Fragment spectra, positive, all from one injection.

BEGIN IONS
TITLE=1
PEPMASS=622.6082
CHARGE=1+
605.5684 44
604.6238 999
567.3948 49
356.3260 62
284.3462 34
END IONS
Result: Best ion formula, uncertain: C40H80NO3+. Much of the strong signal is not assigned to this ion. RT 58.2 min.

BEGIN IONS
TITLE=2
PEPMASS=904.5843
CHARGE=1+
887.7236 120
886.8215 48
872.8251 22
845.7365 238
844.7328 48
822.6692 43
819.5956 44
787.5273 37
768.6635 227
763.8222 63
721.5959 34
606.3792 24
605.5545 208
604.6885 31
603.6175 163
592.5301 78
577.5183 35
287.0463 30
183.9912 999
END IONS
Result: A weak lead: PI 38:4, C47H83O13P, [M+NH4]+. This scan alone may not settle the call. (p = 0.69). RT 59.5 min.
Peaks:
183.9912 = C7H5O4P+•

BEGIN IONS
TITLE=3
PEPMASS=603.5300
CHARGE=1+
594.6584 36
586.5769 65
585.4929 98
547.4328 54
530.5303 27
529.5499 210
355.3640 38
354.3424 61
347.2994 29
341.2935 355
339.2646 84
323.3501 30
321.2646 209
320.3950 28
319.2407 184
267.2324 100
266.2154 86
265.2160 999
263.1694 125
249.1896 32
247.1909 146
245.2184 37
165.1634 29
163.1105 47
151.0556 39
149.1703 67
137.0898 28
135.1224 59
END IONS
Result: Best ion formula, uncertain: C39H71O4+. RT 59.1 min.

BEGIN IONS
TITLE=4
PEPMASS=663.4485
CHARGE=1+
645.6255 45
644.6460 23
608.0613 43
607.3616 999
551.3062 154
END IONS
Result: Composition C42H64O4P+; not identified further. This scan alone may not settle the call. Much of the strong signal is not assigned to this ion. RT 58.6 min.

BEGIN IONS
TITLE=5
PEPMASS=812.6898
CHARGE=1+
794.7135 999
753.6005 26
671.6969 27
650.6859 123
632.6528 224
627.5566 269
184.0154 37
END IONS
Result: Composition C48H94NO8+; not identified further. This scan alone may not settle the call. Much of the strong signal is not assigned to this ion. RT 58.1 min.

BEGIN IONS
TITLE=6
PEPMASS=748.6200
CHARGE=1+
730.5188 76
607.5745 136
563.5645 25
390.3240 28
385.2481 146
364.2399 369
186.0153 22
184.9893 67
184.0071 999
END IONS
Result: Best ion formula, uncertain: C42H87NO7P+. This scan alone may not settle the call. RT 59.5 min.

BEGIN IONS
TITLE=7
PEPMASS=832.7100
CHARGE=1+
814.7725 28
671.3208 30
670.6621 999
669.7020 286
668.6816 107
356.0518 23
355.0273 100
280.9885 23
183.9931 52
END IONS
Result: Best ion formula, uncertain: C48H96NO9+. What was isolated is the M+2 isotope of that ion. RT 58.3 min.

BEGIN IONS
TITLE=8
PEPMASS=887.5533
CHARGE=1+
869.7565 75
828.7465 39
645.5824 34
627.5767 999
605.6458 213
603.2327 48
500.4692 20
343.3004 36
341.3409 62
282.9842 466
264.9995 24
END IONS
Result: Likely the lipid PI 38:4 (C47H83O13P, [M+H]+). This scan alone may not settle the call. (p = 0.74). RT 58.0 min.
Peaks:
627.5767 = C39H80O3P+

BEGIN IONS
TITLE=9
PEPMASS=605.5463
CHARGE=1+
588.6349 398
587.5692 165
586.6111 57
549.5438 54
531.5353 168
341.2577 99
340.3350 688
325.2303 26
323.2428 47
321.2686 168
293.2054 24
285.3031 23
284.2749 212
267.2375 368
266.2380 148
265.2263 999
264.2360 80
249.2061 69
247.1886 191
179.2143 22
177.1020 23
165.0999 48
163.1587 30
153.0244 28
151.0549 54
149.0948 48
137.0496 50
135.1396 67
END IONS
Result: Composition C39H73O4+; not identified further. This scan alone may not settle the call. RT 59.3 min.

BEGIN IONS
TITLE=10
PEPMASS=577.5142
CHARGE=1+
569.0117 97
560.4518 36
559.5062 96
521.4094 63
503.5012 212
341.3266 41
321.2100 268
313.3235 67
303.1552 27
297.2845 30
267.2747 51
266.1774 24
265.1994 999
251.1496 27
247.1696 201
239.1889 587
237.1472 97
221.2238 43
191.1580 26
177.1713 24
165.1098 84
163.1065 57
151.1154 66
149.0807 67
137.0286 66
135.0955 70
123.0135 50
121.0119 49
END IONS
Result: Composition C37H69O4+; not identified further. This scan alone may not settle the call. RT 59.0 min.

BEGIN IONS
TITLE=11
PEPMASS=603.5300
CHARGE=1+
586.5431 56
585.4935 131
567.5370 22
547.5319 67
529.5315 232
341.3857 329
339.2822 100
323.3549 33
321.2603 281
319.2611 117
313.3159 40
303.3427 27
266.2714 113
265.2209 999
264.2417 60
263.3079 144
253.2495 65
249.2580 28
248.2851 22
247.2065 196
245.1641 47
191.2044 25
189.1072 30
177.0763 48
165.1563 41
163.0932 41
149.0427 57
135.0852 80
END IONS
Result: Best ion formula, uncertain: C39H71O4+. RT 58.0 min.

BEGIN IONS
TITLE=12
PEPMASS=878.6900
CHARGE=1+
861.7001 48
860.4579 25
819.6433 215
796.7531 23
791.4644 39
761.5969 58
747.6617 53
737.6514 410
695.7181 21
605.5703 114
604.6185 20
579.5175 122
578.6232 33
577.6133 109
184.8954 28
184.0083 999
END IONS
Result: Best ion formula, uncertain: C52H97NO7P+. This scan alone may not settle the call. RT 59.7 min.

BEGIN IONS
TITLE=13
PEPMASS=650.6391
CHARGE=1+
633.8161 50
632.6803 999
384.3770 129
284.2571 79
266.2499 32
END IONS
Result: Best ion formula, uncertain: C42H84NO3+. RT 58.3 min.

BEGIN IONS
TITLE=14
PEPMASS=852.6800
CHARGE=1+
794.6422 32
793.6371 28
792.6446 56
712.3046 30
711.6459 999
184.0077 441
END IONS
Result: Best ion formula, uncertain: C50H95NO7P+. This scan alone may not settle the call. RT 58.2 min.

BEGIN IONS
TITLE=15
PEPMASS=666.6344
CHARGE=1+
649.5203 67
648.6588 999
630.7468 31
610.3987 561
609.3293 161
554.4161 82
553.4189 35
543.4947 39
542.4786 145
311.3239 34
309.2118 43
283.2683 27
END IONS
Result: Best ion formula, uncertain: C42H84NO4+. Much of the strong signal is not assigned to this ion. RT 59.4 min.

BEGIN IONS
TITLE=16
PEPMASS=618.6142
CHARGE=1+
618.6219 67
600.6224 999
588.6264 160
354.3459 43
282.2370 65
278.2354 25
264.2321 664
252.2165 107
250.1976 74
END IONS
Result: Composition C41H80NO2+; not identified further. This scan alone may not settle the call. Much of the strong signal is not assigned to this ion. RT 59.6 min.

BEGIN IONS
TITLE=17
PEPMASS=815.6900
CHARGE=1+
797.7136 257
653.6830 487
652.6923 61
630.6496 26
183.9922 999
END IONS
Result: Best ion formula, uncertain: C47H96N2O6P+. This scan alone may not settle the call. RT 59.3 min.

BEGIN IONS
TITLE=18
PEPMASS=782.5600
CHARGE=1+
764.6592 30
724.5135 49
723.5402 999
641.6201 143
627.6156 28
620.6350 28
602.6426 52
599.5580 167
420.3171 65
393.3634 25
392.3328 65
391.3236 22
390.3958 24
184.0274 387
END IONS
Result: Best ion formula, uncertain: C42H82NNaO8P+. This scan alone may not settle the call. Much of the strong signal is not assigned to this ion. RT 58.3 min.

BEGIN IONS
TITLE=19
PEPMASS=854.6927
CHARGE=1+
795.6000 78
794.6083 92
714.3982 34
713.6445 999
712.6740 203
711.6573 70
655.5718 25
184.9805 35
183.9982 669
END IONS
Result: Best ion formula, uncertain: C50H97NO7P+. This scan alone may not settle the call. RT 58.7 min.

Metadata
Source: Homo sapiens
MS platform: LTQ Orbitrap Velos
Preparation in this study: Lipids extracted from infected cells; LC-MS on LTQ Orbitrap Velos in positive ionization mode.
Strain: 2B4
Method: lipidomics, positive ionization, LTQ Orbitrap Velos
Treatment: icSARS-CoV delta ORF6 mutant infection
Time: 60 h post-infection
Material: cells
Dose: MOI 5
Dataset: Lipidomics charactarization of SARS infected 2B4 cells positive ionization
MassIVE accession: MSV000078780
